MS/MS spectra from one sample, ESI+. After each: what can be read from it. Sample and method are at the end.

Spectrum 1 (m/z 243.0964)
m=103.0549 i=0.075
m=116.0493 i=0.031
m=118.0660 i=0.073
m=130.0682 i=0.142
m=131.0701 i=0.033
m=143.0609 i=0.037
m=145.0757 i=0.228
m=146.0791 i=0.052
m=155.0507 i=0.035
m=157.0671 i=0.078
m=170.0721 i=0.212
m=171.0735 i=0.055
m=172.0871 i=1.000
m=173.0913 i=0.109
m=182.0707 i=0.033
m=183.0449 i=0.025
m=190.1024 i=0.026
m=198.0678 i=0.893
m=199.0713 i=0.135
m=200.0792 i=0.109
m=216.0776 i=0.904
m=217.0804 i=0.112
C11H11N6O+; most likely C11H10N6O as [M+H]+. No structure assigned. Retention time: 107 s.
Peak formulas, by exact mass: 172.0871: C10H10N3+ (CHN3O lost); 170.0721: C10H8N3+ (CH3N3O lost); 145.0757: C9H9N2+ (C2H2N4O lost); 118.0660: C8H8N+

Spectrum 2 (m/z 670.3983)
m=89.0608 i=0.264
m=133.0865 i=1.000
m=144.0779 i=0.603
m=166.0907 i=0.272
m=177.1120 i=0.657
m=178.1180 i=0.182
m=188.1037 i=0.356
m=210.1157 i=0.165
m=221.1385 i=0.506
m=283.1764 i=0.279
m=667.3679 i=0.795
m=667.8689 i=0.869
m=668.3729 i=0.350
Best ion formula, uncertain: C31H60NO14+. Another ion of the same compound would help confirm this. Retention time: 177 s.
Peak formulas, by exact mass: 283.1764: C12H27O7+; 221.1385: C10H21O5+; 177.1120: C8H17O4+; 133.0865: C6H13O3+; 89.0608: C4H9O2+

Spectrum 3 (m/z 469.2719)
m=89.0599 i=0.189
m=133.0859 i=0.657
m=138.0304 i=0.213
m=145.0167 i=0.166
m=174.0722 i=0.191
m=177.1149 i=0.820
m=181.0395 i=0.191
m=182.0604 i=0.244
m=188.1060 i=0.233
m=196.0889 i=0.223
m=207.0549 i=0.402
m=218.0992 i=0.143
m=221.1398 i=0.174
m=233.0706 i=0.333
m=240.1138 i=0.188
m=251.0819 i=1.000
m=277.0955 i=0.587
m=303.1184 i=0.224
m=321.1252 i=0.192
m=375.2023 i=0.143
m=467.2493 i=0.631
Best ion formula, uncertain: C27H42KO4+. Another ion of the same compound would help confirm this. Retention time: 181 s.
Peak formulas, by exact mass: 251.0819: C15H16KO+; 233.0706: C15H14K+; 207.0549: C13H12K+; 181.0395: C11H10K+

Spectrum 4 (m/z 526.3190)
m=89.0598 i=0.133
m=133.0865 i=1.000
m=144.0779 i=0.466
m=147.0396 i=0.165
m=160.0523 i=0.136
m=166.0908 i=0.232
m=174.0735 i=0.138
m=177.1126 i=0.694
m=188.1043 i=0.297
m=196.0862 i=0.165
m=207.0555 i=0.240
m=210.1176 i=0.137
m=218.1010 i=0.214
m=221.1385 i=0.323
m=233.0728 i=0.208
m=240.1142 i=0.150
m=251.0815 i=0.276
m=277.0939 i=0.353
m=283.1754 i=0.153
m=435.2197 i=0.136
C29H45NNaO6+; most likely C29H45NO6 as [M+Na]+. No structure assigned. Another ion of the same compound would help confirm this. Retention time: 192 s.
Peak formulas, by exact mass: 188.1043: C10H15NNaO+; 174.0735: C5H13NNaO4+; 144.0779: C8H11NNa+

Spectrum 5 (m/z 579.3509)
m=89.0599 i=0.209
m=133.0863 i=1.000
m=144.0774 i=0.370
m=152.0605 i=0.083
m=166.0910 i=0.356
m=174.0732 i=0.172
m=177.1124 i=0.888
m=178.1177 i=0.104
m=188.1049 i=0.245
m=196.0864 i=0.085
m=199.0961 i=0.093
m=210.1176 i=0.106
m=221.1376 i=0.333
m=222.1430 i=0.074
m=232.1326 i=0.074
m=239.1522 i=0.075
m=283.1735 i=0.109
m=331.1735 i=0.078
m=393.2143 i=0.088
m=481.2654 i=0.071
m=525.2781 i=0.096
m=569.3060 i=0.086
Best ion formula, uncertain: C33H47N4O5+. A better scan would help confirm this. Retention time: 200 s.
Peak formulas, by exact mass: 481.2654: C28H37N2O5+ (C5H10N2 lost); 331.1735: C17H23N4O3+; 283.1735: C13H23N4O3+; 232.1326: C14H18NO2+; 196.0864: C12H10N3+; 144.0774: C5H10N3O2+

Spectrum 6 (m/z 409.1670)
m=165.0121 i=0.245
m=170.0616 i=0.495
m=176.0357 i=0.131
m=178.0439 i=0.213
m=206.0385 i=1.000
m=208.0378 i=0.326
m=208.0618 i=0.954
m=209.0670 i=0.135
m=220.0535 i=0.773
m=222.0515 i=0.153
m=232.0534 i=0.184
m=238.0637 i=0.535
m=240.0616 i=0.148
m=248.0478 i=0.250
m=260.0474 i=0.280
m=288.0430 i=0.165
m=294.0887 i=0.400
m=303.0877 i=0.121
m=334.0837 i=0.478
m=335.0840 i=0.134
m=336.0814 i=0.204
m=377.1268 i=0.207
Likely metal adduct ion. Retention time: 219 s.

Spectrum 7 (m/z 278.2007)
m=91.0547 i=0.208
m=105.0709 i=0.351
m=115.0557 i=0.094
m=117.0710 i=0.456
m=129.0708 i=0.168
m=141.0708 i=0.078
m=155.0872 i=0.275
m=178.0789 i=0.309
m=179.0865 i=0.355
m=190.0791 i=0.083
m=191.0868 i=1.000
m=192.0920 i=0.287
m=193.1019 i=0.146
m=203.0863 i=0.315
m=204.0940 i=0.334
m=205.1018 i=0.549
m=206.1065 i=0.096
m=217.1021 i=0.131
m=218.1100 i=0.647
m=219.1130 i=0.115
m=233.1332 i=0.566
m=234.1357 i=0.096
Reads as calcium adduct ion (CaC12H32NO3+). Retention time: 227 s.

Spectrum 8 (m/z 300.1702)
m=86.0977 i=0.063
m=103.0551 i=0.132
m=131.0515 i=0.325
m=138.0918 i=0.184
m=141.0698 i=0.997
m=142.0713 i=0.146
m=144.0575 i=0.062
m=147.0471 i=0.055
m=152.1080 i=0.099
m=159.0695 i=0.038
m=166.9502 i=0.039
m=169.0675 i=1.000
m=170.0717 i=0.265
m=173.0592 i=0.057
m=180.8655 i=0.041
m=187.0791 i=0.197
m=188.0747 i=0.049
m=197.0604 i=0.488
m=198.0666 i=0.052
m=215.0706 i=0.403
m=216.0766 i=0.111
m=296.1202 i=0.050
Best ion formula, uncertain: C20H23NNa+. Another ion of the same compound would help confirm this. Much of the strong signal is not assigned to this ion. Retention time: 241 s.

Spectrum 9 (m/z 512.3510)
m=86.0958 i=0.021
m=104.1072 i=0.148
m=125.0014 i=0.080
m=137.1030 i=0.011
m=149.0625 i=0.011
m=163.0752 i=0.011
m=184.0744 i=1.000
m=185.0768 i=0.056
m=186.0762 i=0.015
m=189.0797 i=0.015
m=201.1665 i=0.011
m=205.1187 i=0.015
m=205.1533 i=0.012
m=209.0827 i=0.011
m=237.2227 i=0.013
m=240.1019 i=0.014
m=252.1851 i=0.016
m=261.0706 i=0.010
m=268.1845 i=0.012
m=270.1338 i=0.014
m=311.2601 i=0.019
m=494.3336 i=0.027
Best ion formula, uncertain: C25H55NO5PS+. Retention time: 264 s.

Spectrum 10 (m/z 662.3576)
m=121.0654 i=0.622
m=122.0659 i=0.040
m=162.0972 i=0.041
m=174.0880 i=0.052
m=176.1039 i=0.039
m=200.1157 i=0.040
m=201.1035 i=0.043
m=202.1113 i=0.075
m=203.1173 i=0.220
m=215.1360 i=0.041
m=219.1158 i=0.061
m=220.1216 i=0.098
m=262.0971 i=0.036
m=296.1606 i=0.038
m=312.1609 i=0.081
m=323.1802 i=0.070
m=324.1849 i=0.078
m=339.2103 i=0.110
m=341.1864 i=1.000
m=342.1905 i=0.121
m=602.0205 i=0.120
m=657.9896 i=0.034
Best ion formula, uncertain: C41H48N3O5+. Retention time: 301 s.
Peak formulas, by exact mass: 323.1802: C25H23+; 312.1609: C19H22NO3+; 219.1158: C17H15+; 203.1173: C12H15N2O+; 201.1035: C12H13N2O+; 174.0880: C6H12N3O3+; 121.0654: C8H9O+

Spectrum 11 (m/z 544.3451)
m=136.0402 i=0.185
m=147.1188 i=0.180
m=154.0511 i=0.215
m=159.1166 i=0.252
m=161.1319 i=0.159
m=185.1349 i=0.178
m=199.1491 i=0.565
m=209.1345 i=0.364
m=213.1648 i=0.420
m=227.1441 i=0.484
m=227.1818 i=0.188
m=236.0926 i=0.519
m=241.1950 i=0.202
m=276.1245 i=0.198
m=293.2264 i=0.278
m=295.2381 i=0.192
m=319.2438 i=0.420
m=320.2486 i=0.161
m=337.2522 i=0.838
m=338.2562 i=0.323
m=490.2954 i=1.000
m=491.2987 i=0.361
Best ion formula, uncertain: C28H51NO7P+. A better scan would help confirm this. Retention time: 304 s.
Peak formulas, by exact mass: 490.2954: C24H45NO7P+ (C4H6 lost); 337.2522: C17H38O4P+; 295.2381: C15H36O3P+; 276.1245: C15H18NO4+; 241.1950: C18H25+; 236.0926: C12H14NO4+; 227.1818: C17H23+; 227.1441: C16H19O+; 213.1648: C16H21+; 209.1345: C16H17+; 199.1491: C15H19+; 161.1319: C12H17+; 159.1166: C12H15+; 154.0511: C7H8NO3+; 136.0402: C7H6NO2+

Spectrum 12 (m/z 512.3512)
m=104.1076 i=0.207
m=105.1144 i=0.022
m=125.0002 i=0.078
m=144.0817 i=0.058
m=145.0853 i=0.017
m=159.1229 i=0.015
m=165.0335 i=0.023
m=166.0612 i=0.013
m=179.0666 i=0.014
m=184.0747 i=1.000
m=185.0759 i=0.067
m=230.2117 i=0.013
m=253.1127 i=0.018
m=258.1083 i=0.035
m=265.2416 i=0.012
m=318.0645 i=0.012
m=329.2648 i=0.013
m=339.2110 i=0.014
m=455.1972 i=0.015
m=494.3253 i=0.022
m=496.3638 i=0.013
Best ion formula, uncertain: C25H55NO5PS+. Retention time: 363 s.

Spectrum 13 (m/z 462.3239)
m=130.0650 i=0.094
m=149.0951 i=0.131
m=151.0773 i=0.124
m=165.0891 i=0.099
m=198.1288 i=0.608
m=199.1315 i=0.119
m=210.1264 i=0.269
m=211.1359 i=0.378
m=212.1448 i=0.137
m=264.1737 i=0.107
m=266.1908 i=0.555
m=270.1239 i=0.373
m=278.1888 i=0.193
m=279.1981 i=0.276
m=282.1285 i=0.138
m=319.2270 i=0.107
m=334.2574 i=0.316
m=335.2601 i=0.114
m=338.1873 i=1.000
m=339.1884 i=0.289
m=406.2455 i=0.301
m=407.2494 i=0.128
Best ion formula, uncertain: C27H44NO5+. A better scan would help confirm this. Much of the strong signal is not assigned to this ion. Retention time: 481 s.

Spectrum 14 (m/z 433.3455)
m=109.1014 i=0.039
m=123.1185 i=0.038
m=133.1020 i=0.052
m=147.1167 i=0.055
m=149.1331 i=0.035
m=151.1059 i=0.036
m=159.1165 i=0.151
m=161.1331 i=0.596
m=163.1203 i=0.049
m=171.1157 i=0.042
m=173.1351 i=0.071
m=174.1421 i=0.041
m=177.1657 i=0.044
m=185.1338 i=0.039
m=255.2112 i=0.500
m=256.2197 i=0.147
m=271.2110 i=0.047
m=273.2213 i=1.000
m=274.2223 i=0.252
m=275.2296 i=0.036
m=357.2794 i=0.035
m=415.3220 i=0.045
Best ion formula, uncertain: C29H46NaO+. Another ion of the same compound would help confirm this. Retention time: 483 s.
Peak formulas, by exact mass: 177.1657: C13H21+; 161.1331: C12H17+; 159.1165: C12H15+; 147.1167: C11H15+; 133.1020: C10H13+

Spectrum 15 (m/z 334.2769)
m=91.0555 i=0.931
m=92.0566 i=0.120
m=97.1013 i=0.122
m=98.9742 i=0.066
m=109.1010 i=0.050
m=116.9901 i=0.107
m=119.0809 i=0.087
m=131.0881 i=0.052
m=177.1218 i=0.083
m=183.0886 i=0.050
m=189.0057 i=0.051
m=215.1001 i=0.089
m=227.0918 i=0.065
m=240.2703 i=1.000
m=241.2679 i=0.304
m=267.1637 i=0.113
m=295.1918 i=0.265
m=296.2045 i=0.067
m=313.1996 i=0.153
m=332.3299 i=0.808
Best ion formula, uncertain: C21H36NO2+. Retention time: 526 s.

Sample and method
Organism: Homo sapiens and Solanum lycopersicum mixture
Mass spectrometer: maXis
Extract: 70/30 methanol/water, SPE Oasis HLB
Material: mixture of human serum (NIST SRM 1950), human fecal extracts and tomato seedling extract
Serum percent: 50
Data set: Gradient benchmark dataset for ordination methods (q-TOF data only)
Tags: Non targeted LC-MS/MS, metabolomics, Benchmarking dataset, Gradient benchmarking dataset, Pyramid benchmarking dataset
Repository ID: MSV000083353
